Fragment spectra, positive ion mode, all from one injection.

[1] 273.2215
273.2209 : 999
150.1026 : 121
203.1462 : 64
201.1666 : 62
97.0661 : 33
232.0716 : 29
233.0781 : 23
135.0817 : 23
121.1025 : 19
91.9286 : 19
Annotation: Tentative composition C19H29O+. This scan alone may not settle the call. tR 7.6 min.

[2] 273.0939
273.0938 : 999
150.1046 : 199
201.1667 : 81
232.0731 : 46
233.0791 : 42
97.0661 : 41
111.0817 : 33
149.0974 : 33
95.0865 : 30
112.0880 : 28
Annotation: By mass alone: 95.0865 C7H11+. Formula: undetermined. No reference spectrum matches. tR 7.6 min.

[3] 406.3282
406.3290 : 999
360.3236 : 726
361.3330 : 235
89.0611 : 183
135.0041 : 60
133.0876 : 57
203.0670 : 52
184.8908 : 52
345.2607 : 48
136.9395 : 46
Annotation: Tentative composition C23H45NNaO3+. This scan alone may not settle the call. tR 7.6 min.
Assigned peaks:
m/z 360.3236 C22H43NNaO+ (CH2O2 lost)
m/z 406.3290 precursor

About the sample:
Mass spectrometer: Orbitrap (Q-Exactive)
Study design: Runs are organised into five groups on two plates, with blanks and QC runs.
Sample: run type: blank
MassIVE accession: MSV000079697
